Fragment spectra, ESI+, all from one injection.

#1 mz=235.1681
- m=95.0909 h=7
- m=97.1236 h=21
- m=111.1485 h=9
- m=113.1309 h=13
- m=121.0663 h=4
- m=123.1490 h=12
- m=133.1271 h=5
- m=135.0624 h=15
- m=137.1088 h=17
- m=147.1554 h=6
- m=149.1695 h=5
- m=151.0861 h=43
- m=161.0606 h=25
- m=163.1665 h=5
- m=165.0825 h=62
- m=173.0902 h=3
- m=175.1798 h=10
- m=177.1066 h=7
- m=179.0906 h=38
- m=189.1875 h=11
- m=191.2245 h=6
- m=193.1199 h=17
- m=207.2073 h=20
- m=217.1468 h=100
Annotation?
Ion formula probably C15H23O2+. This scan alone may not settle the call. Much of the strong signal is not assigned to this ion. Elutes at 963 s.

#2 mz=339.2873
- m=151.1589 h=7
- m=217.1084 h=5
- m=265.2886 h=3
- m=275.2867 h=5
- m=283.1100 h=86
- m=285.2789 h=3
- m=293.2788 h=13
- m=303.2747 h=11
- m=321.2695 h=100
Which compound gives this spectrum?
Composition C21H39O3+; not identified further. This scan alone may not settle the call. Much of the strong signal is not assigned to this ion. Elutes at 964 s.

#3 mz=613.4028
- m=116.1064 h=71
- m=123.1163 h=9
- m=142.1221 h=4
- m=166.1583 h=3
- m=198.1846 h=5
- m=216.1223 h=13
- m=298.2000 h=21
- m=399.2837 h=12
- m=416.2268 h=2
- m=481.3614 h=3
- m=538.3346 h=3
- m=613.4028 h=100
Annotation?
C32H57N2O9+; most likely C32H56N2O9 as [M+H]+. No structure assigned. Elutes at 968 s.
Fragment ions: m/z 116.1064 C6H14NO+; m/z 123.1163 C9H15+; m/z 142.1221 C8H16NO+; m/z 198.1846 C12H24NO+; m/z 216.1223 C10H18NO4+; m/z 298.2000 C16H28NO4+; m/z 399.2837 C21H39N2O5+; m/z 538.3346 C29H48NO8+ (C3H9NO lost); m/z 613.4028 precursor

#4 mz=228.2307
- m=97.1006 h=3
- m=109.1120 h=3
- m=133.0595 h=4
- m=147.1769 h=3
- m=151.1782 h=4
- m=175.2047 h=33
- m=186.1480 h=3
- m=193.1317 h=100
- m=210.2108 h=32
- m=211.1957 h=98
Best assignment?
Ion formula probably C14H30NO+. This scan alone may not settle the call. Much of the strong signal is not assigned to this ion. Elutes at 971 s.

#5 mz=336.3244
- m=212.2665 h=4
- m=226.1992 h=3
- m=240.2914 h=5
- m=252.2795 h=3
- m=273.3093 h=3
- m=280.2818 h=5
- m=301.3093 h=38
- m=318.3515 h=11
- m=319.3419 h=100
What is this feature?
Composition C22H42NO+; not identified further. This scan alone may not settle the call. Much of the strong signal is not assigned to this ion. Elutes at 972 s.

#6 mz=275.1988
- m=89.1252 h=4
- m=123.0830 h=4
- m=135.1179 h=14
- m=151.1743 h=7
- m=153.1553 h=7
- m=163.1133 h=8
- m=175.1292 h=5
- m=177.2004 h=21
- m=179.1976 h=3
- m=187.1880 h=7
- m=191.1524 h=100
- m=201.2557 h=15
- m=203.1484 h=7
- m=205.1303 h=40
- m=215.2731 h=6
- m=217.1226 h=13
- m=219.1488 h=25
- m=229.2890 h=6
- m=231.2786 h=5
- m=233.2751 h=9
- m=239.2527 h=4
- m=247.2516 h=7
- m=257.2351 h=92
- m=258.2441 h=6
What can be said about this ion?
Composition C18H27O2+; not identified further. This scan alone may not settle the call. Much of the strong signal is not assigned to this ion. Elutes at 973 s.

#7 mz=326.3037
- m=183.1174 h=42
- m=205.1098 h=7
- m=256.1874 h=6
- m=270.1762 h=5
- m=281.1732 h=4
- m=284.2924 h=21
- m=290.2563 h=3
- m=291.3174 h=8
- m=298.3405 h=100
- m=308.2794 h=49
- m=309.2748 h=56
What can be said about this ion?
Composition C20H40NO2+; not identified further. Much of the strong signal is not assigned to this ion. Elutes at 977 s.

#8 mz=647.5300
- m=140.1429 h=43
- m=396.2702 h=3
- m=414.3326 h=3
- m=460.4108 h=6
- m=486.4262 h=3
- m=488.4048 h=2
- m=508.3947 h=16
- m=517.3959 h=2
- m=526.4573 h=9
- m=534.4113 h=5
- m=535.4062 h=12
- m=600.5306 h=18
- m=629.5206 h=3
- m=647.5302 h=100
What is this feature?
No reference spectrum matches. Formula candidates: C39H71N2O5+, score 0.23; C37H72N2NaO5+, score 0.18. Small ions: 140.1429 C9H18N+. Elutes at 978 s.

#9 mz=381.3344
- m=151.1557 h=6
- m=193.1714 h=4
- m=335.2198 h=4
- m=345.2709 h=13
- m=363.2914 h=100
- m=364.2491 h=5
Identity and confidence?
Composition C24H45O3+; not identified further. This scan alone may not settle the call. Much of the strong signal is not assigned to this ion. Elutes at 982 s.

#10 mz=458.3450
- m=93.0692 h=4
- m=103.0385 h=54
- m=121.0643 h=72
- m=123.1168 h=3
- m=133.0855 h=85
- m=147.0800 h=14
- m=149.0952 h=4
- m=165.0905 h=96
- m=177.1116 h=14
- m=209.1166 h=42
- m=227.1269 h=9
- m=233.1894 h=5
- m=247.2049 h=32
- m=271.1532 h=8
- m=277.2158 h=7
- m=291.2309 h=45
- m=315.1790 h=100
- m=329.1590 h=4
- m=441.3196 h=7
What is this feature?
Tentatively CCCCCCC(C)(C)c1ccc(OCCOCCOCCOCCOCCO)cc1 or a related isomer (C25H44O6, [M+NH4]+). Class: Benzene and substituted derivatives. Elutes at 983 s.
Structure candidates for C25H44O6 [M+NH4]+, most likely first: 0.39 CCCCCCC(C)(C)c1ccc(OCCOCCOCCOCCOCCO)cc1; 0.16 CCCCCCCCCc1ccc(OCCOCCOCCOCCOCCO)cc1; 0.45 other
Fragment ions: m/z 103.0385 C4H7O3+; m/z 121.0643 C8H9O+; m/z 147.0800 C10H11O+; m/z 165.0905 C10H13O2+; m/z 209.1166 C12H17O3+; m/z 227.1269 C12H19O4+; m/z 233.1894 C16H25O+; m/z 247.2049 C17H27O+; m/z 271.1532 C14H23O5+ (C11H25NO lost); m/z 315.1790 C16H27O6+ (C9H21N lost); m/z 441.3196 C25H45O6+ (NH3 lost)

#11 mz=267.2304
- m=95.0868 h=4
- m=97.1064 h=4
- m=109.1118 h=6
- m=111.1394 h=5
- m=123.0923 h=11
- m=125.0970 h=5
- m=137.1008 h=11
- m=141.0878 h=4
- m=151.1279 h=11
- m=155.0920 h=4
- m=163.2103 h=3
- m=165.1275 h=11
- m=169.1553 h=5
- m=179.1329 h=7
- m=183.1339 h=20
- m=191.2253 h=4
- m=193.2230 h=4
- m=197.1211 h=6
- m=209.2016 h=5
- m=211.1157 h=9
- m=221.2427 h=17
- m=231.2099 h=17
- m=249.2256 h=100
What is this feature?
Composition C17H31O2+; not identified further. Much of the strong signal is not assigned to this ion. Elutes at 989 s.

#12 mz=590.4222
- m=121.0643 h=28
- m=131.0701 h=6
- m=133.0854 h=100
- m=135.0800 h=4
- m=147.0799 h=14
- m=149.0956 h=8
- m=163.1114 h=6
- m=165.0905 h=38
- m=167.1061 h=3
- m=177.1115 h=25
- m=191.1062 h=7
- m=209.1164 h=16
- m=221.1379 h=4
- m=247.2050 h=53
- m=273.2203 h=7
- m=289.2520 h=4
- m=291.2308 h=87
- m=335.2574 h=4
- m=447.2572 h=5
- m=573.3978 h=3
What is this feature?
Tentatively CCCCCCCCCc1ccc(OCCOCCOCCOCCOCCOCCOCCOCCO)cc1 or a related isomer (C31H56O9, [M+NH4]+). Elutes at 991 s.
Structure candidates for C31H56O9 [M+NH4]+, most likely first: 0.24 CCCCCCCCCc1ccc(OCCOCCOCCOCCOCCOCCOCCOCCO)cc1; 0.06 CCCCCCC(C)(C)c1ccc(OCCOCCOCCOCCOCCOCCOCCOCCO)cc1; 0.04 CCC(C)CCC(CC)c1ccc(OCCOCCOCCOCCOCCOCCOCCOCCO)cc1; 0.04 CCCCC(CCCC)c1ccc(OCCOCCOCCOCCOCCOCCOCCOCCO)cc1; 0.03 CCCCCC(C)(CC)c1ccc(OCCOCCOCCOCCOCCOCCOCCOCCO)cc1; 0.59 other
Fragment ions: m/z 121.0643 C8H9O+; m/z 131.0701 C6H11O3+; m/z 147.0799 C10H11O+; m/z 149.0956 C10H13O+; m/z 163.1114 C11H15O+; m/z 165.0905 C10H13O2+; m/z 191.1062 C12H15O2+; m/z 209.1164 C12H17O3+; m/z 247.2050 C17H27O+; m/z 273.2203 C19H29O+; m/z 289.2520 C20H33O+; m/z 291.2308 C19H31O2+; m/z 447.2572 C22H39O9+ (C9H21N lost)

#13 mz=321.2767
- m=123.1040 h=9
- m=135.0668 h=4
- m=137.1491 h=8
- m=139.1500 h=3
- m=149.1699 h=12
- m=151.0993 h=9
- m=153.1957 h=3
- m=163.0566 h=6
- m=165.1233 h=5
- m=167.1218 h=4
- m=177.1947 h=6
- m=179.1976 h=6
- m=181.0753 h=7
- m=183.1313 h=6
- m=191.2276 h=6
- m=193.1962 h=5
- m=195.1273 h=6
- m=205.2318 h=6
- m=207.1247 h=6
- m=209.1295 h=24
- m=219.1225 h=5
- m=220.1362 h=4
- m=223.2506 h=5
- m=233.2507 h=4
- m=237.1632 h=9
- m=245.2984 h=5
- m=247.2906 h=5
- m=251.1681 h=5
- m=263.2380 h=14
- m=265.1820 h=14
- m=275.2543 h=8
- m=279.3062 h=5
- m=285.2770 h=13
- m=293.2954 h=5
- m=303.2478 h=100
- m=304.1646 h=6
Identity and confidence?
Ion formula probably C21H37O2+. This scan alone may not settle the call. Much of the strong signal is not assigned to this ion. Elutes at 994 s.

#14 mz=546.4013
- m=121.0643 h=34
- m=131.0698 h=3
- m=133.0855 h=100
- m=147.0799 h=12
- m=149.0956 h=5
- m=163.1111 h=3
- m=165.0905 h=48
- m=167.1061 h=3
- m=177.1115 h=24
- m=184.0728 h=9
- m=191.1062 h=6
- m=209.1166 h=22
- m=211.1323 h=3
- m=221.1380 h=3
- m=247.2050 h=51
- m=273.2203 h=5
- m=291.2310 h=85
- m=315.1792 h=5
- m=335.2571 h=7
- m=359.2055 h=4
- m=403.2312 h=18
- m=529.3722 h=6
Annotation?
Tentatively CCCCCCCCCc1ccc(OCCOCCOCCOCCOCCOCCOCCO)cc1 or a related isomer (C29H52O8, [M+NH4]+). Elutes at 998 s.
Structure candidates for C29H52O8 [M+NH4]+, most likely first: 0.21 CCCCCCCCCc1ccc(OCCOCCOCCOCCOCCOCCOCCO)cc1; 0.17 CCCCCCC(C)(C)c1ccc(OCCOCCOCCOCCOCCOCCOCCO)cc1; 0.62 other
Fragment ions: m/z 121.0643 C8H9O+; m/z 147.0799 C10H11O+; m/z 149.0956 C10H13O+; m/z 165.0905 C10H13O2+; m/z 191.1062 C12H15O2+; m/z 209.1166 C12H17O3+; m/z 247.2050 C17H27O+; m/z 273.2203 C19H29O+; m/z 291.2310 C19H31O2+; m/z 315.1792 C16H27O6+; m/z 403.2312 C20H35O8+ (C9H21N lost); m/z 529.3722 C29H53O8+ (NH3 lost)

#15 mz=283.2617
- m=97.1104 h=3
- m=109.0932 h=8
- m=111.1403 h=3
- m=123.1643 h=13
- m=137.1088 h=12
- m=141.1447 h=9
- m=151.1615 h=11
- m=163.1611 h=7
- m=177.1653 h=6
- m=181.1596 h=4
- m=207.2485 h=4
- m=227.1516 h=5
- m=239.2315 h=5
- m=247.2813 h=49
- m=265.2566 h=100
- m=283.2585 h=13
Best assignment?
C18H35O2+; most likely C18H34O2 as [M+H]+. No structure assigned. Much of the strong signal is not assigned to this ion. Elutes at 1007 s.

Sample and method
Sample origin: Homo sapiens
Mass spectrometer: LTQ Orbitrap Velos
Preparation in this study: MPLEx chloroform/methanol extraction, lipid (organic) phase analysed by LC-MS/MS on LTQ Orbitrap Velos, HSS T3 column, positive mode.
Sample: method: lipidomics, positive mode, HSS T3 column, LTQ Orbitrap Velos; material: primary human microvascular endothelial cells; treatment: icMERS-CoV infection; extract: MPLEx chloroform phase (lipids); time: 36 h
Data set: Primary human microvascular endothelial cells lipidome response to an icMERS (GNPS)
Tags: omics, lipidomics, MERS-CoV
Repository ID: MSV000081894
